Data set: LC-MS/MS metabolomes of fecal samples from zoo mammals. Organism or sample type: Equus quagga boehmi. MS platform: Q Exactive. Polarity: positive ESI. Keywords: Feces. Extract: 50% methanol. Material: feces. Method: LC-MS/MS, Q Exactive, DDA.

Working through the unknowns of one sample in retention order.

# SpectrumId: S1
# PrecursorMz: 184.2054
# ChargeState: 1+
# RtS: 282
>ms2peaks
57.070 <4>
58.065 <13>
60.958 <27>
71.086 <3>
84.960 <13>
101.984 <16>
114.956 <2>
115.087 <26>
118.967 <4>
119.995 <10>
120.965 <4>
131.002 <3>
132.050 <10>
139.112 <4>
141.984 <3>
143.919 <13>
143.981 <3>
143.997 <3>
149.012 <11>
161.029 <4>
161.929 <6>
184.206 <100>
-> Low-mass fragments fit 71.086 C5H11+, 58.065 C3H8N+, 57.070 C4H9+.

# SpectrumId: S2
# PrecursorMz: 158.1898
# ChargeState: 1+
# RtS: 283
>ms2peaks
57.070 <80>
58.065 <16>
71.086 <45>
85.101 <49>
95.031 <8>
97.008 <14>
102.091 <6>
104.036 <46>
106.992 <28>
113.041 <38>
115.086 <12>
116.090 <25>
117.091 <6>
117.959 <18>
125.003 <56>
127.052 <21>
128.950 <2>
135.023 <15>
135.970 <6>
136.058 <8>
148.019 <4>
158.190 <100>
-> The ion is C10H24N+.

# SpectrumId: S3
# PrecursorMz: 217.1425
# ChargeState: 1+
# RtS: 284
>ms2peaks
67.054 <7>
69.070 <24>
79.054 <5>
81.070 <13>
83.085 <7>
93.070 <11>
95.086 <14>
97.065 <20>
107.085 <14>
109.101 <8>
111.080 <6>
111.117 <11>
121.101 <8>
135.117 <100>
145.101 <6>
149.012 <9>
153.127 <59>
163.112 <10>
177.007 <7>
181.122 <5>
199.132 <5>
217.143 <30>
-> [M+H]+ of C11H20O4, probably Undecanedioic acid, O=C(O)CCCCCCCCCC(=O)O.
Structure candidates for C11H20O4 [M+H]+, most likely first: Undecanedioic acid, O=C(O)CCCCCCCCCC(=O)O 0.85 | something else 0.15
Peak assignments: 67.054 C5H7+ loss of C6H14O4 | 69.070 C5H9+ loss of C6H12O4 | 79.054 C6H7+ loss of C5H14O4 | 81.070 C6H9+ loss of C5H12O4 | 83.085 C6H11+ loss of C5H10O4 | 93.070 C7H9+ loss of C4H12O4 | 95.086 C7H11+ loss of C4H10O4 | 97.065 C6H9O+ loss of C5H12O3 | 107.085 C8H11+ loss of C3H10O4 | 109.101 C8H13+ loss of C3H8O4 | 111.080 C7H11O+ loss of C4H10O3 | 111.117 C8H15+ loss of C3H6O4 | 121.101 C9H13+ loss of C2H8O4 | 135.117 C10H15+ loss of CH6O4 | 145.101 C11H13+ loss of H8O4 | 153.127 C10H17O+ loss of CH2O2 + H2O | 163.112 C11H15O+ loss of 3 H2O | 181.122 C11H17O2+ loss of 2 H2O | 199.132 C11H19O3+ loss of H2O | 217.143 precursor

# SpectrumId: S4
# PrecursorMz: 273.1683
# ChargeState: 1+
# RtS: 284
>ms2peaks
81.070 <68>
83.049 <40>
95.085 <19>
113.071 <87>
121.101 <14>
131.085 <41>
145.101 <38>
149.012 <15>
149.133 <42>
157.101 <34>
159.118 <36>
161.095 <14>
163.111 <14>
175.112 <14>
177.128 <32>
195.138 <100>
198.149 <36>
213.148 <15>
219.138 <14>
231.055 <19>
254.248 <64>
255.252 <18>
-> Ion C14H25O5+, likely [M+H]+ of C14H24O5; structure open.
Peak assignments: 81.070 C6H9+ loss of C8H16O5 | 83.049 C5H7O+ loss of C9H18O4 | 95.085 C7H11+ loss of C7H14O5 | 121.101 C9H13+ loss of C5H12O5 | 131.085 C10H11+ loss of C4H14O5 | 145.101 C11H13+ loss of C3H12O5 | 149.133 C11H17+ loss of C3H8O5 | 157.101 C12H13+ loss of C2H12O5 | 159.118 C12H15+ loss of C2H10O5 | 161.095 C11H13O+ loss of C3H12O4 | 163.111 C11H15O+ loss of C3H10O4 | 175.112 C12H15O+ loss of C2H10O4 | 177.128 C12H17O+ loss of C2H8O4 | 195.138 C12H19O2+ loss of C2H6O3 | 213.148 C12H21O3+ loss of C2H4O2 | 219.138 C14H19O2+ loss of 3 H2O

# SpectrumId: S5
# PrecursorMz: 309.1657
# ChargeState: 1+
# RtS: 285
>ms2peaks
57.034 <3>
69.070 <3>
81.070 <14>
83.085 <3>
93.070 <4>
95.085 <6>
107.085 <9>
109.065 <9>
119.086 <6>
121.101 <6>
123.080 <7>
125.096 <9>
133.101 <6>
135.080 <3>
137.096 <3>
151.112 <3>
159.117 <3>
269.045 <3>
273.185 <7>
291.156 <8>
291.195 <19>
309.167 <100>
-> Best ion formula, uncertain: C15H26NaO5+. This spectrum alone may not be enough to confirm it.
Peak assignments: 57.034 C3H5O+ | 69.070 C5H9+ | 81.070 C6H9+ | 83.085 C6H11+ | 93.070 C7H9+ | 95.085 C7H11+ | 107.085 C8H11+ | 109.065 C7H9O+ | 119.086 C9H11+ loss of C6H15NaO5 | 121.101 C9H13+ loss of C6H13NaO5 | 123.080 C8H11O+ loss of C7H15NaO4 | 125.096 C8H13O+ loss of C7H13NaO4 | 133.101 C10H13+ loss of C5H13NaO5 | 135.080 C9H11O+ loss of C6H15NaO4 | 137.096 C9H13O+ loss of C6H13NaO4 | 151.112 C10H15O+ loss of C5H11NaO4 | 159.117 C12H15+ loss of C3H11NaO5 | 291.156 C15H24NaO4+ loss of H2O | 309.167 precursor

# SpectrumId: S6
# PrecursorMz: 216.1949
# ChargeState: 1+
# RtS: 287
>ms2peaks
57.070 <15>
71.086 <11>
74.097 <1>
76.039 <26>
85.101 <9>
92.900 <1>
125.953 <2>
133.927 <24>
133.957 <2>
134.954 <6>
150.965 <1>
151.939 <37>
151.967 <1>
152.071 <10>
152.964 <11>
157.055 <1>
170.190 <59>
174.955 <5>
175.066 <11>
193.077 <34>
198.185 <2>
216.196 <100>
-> Ion C12H26NO2+, likely [M+H]+ of C12H25NO2; structure open.

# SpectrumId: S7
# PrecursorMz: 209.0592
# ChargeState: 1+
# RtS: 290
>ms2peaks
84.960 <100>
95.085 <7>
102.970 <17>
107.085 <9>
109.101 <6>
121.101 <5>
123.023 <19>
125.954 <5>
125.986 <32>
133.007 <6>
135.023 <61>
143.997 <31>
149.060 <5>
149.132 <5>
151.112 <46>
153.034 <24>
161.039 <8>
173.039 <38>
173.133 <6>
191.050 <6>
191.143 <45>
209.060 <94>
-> Probably not a sample metabolite as such: calcium adduct ion, CaC8H13N2O2+. This scan alone may not settle the call.

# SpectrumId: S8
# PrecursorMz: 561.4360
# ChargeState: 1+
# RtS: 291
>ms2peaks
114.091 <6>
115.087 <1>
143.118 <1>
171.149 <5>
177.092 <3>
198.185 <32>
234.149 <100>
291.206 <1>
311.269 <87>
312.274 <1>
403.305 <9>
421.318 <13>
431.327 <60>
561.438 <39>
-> Low-mass fragments fit 114.091 C6H12NO+. Tentative formulas, best first: C32H57N4O4+ (88% of fragment height).

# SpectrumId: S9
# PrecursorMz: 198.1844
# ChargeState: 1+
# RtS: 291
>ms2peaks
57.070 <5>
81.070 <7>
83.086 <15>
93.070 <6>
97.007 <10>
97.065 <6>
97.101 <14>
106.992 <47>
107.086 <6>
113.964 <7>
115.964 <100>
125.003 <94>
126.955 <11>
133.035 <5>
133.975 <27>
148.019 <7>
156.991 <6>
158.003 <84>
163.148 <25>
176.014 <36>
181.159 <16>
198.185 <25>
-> Best ion formula, uncertain: C12H24NO+. Much of the strong signal is not assigned to this ion.

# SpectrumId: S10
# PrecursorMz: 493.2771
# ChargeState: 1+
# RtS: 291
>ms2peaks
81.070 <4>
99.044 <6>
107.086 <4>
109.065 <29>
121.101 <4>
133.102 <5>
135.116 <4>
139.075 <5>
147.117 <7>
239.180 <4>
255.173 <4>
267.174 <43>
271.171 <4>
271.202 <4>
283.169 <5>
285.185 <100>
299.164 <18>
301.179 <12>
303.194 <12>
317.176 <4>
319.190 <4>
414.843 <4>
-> Best ion formula, uncertain: C27H41O8+. This scan alone may not settle the call.
Peak assignments: 99.044 C5H7O2+ | 107.086 C8H11+ | 109.065 C7H9O+ | 133.102 C10H13+ | 139.075 C8H11O2+ | 147.117 C11H15+ | 239.180 C18H23+ | 267.174 C19H23O+ | 283.169 C19H23O2+ | 285.185 C19H25O2+ | 299.164 C19H23O3+ loss of C8H18O5 | 301.179 C19H25O3+ loss of C8H16O5 | 303.194 C19H27O3+ loss of C8H14O5 | 317.176 C19H25O4+ loss of C8H16O4 | 319.190 C19H27O4+ loss of C8H14O4

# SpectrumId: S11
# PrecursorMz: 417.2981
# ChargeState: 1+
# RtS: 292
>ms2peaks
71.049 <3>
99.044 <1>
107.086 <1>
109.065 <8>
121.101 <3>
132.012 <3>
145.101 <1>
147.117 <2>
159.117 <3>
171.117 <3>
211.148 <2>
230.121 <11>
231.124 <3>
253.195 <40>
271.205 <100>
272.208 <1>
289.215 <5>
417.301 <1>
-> [M+H]+ of C26H40O4; a weak lead is CC1CCC2(OC1)OC1CC3C4CC=C5CC(O)CCC5(C)C4CCC3(C)C1C2O or something close to it.
Peak assignments: 109.065 C7H9O+ | 253.195 C19H25+ loss of C7H16O4 | 271.205 C19H27O+ loss of C7H14O3 | 289.215 C19H29O2+ loss of C7H12O2 | 417.301 precursor

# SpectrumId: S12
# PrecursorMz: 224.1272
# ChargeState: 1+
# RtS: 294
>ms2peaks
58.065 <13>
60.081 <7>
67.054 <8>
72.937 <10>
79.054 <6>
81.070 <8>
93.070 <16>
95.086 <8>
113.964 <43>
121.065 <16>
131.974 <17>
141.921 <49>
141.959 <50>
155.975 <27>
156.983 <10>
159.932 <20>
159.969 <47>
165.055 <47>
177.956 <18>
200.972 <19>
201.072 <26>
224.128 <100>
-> Best ion formula, uncertain: C12H18NO3+. This spectrum alone may not be enough to confirm it. Much of the strong signal is not assigned to this ion.

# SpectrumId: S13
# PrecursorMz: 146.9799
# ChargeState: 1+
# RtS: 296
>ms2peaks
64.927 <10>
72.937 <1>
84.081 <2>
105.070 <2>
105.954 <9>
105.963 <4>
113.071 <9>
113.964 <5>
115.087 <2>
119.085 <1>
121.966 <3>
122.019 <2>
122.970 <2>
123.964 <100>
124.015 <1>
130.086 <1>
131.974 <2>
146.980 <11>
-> Likely inorganic or metal-containing ion.

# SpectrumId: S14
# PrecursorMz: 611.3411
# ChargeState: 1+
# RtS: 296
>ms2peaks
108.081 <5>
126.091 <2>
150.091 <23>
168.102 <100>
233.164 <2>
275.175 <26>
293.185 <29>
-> Best ion formula, uncertain: C33H47N4O7+. Likely class: Tetrapyrroles and derivatives. This scan alone may not settle the call.
Peak assignments: 108.081 C7H10N+ | 150.091 C9H12NO+ | 168.102 C9H14NO2+ | 275.175 C16H23N2O2+ | 293.185 C16H25N2O3+

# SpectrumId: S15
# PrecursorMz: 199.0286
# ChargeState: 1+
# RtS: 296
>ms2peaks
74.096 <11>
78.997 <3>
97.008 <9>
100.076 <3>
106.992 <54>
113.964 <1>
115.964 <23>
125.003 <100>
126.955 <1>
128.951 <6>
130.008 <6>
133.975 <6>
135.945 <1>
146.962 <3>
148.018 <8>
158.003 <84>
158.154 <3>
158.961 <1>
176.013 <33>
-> Likely inorganic or metal-containing ion. This scan alone may not settle the call.
